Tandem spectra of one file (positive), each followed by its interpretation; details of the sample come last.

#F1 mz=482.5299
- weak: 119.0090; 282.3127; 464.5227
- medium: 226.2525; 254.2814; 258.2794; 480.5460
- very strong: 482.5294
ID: Composition C32H68NO+; not identified further. A better scan would help confirm this. RT 13.2 min.

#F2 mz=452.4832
- weak: 284.2961 [C18H38NO+ (C12H24 lost)]; 411.3675
- medium: 200.2015 [C12H26NO+]; 228.2324 [C14H30NO+]; 256.2629 [C16H34NO+ (C14H28 lost)]
- very strong: 452.4835 [precursor]
ID: [M+H]+ of C30H61NO; a weak lead is N-dodecyl-16-methylheptadecanamide, CCCCCCCCCCCCNC(=O)CCCCCCCCCCCCCCC(C)C or something close to it. RT 13.2 min.
Structure candidates for C30H61NO [M+H]+, most likely first: 0.30 N-hexadecyltetradecanamide, CCCCCCCCCCCCCCCCNC(=O)CCCCCCCCCCCCC | 0.12 N-octadecyldodecanamide, CCCCCCCCCCCCCCCCCCNC(=O)CCCCCCCCCCC | 0.11 N-tetradecylhexadecanamide, CCCCCCCCCCCCCCCC(=O)NCCCCCCCCCCCCCC | 0.07 N-dodecyloctadecanamide, CCCCCCCCCCCCCCCCCC(=O)NCCCCCCCCCCCC | 0.03 N-dodecyl-16-methylheptadecanamide, CCCCCCCCCCCCNC(=O)CCCCCCCCCCCCCCC(C)C | 0.37 none of these

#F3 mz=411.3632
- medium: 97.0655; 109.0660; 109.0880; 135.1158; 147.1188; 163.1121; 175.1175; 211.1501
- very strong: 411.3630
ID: Tentative composition C29H47O+. A better scan would help confirm this. RT 13.1 min.

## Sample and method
Source: Homo sapiens
Mass spectrometer: maXis
Study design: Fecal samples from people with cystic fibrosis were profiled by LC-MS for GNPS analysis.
Clinical group: cystic fibrosis
Material: feces
Study: CF Fecal study
Accession: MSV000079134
